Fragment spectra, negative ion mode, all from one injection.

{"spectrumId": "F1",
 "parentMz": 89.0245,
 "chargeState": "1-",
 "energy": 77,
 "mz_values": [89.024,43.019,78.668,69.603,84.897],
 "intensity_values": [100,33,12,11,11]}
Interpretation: Composition C3H5O3-; not identified further. It comes off at 304 s.

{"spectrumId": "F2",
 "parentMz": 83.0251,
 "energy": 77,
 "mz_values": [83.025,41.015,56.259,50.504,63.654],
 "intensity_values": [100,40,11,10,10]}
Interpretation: Composition C3H3N2O-; not identified further. This scan alone may not settle the call. It comes off at 302 s.
Possible structures for C3H4N2O [M-H]- (probability): 1,3-Dihydroimidazol-2-one, O=c1[nH]cc[nH]1: 26% | Cyanoacetamide, N#CCC(N)=O: 5% | 4H-1,3-oxazol-5-imine, N=C1CN=CO1: 4% | none of these: 65%

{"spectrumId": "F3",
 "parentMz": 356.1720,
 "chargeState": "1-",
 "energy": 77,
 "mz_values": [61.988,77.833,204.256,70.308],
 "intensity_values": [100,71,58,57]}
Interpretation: Best ion formula, uncertain: C17H26NO7-. This scan alone may not settle the call. Much of the strong signal is not assigned to this ion. It comes off at 299 s.

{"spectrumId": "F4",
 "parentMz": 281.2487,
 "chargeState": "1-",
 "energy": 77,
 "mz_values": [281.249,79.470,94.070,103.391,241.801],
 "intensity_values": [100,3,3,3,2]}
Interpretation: Best ion formula, uncertain: C18H33O2-. This scan alone may not settle the call. It comes off at 303 s.

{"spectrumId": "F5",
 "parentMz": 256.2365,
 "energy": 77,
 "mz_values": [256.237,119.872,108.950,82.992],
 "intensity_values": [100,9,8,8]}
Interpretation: Composition C16H31O2-; not identified further. The selected precursor is its M+1 isotope peak. It comes off at 302 s.

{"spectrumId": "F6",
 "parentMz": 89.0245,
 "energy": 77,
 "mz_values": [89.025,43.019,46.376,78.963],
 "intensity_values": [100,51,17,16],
 "annotation": ["precursor","C2H3O- (loss of CH2O2)","",""]}
Interpretation: Composition C3H5O3-; not identified further. It comes off at 300 s.

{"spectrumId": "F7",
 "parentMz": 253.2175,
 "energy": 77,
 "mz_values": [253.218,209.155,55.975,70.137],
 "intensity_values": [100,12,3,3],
 "annotation": ["precursor","C13H21O2- (loss of C3H8)","",""]}
Interpretation: Ion C16H29O2-, likely [M-H]- of C16H30O2; structure open. This scan alone may not settle the call. It comes off at 301 s.

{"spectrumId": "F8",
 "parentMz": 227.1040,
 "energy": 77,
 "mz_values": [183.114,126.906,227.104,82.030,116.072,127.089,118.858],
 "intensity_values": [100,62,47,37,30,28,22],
 "annotation": ["C9H15N2O2- (loss of CO2)","","precursor","C4H4NO- (loss of C6H11NO3)","C5H10NO2- (loss of C5H5NO2)","",""]}
Interpretation: [M-H]- of C10H16N2O4; probably Pyroglutamylvaline, CC(C)C(NC(=O)C1CCC(=O)N1)C(=O)O or a near isomer. Class: Carboxylic acids and derivatives. The spectrum may be mixed. It comes off at 300 s.
Possible structures for C10H16N2O4 [M-H]- (probability): Pyroglutamylvaline, CC(C)C(NC(=O)C1CCC(=O)N1)C(=O)O: 81% | 2-[(5-oxopyrrolidine-2-carbonyl)amino]pentanoic acid, CCCC(NC(=O)C1CCC(=O)N1)C(=O)O: 4% | none of these: 15%

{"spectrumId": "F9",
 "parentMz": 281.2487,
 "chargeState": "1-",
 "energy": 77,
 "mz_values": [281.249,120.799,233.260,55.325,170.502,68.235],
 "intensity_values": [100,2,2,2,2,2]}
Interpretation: Composition C18H33O2-; not identified further. This scan alone may not settle the call. It comes off at 299 s.

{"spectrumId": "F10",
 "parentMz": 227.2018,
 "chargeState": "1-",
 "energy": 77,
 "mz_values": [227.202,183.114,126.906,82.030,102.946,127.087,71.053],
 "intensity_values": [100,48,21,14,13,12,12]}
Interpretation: Best ion formula, uncertain: C14H27O2-. The spectrum may be mixed. It comes off at 300 s.

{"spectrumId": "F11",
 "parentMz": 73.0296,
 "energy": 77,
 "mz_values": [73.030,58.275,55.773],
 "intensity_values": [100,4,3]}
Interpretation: Composition C3H5O2-; not identified further. This scan alone may not settle the call. It comes off at 299 s.

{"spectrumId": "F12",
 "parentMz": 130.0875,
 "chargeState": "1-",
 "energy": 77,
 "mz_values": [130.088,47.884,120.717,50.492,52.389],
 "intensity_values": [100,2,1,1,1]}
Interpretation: Composition C6H12NO2-; not identified further. This scan alone may not settle the call. It comes off at 301 s.

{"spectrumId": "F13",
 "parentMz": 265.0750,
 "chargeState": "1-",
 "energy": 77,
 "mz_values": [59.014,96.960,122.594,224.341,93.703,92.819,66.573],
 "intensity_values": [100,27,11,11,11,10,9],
 "annotation": ["C2H3O2-","HO4S- (loss of C10H16O2)","","","","",""]}
Interpretation: Ion C10H17O6S-, likely [M-H]- of C10H18O6S; structure open. This scan alone may not settle the call. It comes off at 302 s.

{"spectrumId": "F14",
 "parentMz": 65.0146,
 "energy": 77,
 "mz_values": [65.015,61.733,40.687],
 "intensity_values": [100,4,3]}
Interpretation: Best ion formula, uncertain: C3HN2-. This scan alone may not settle the call. It comes off at 300 s.

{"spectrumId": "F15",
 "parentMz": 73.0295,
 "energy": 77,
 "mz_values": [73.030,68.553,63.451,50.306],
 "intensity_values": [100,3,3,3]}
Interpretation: Composition C3H5O2-; not identified further. This scan alone may not settle the call. It comes off at 303 s.

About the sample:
Species: Escherichia coli
Mass spectrometer: Thermo Orbitrap Exploris 240
Sample metadata: time: 2 h; treatment: untreated growth control; material: bacterial cell pellet; strain: clinical isolate; sample source: E coli bacteria medium supernatant
Study: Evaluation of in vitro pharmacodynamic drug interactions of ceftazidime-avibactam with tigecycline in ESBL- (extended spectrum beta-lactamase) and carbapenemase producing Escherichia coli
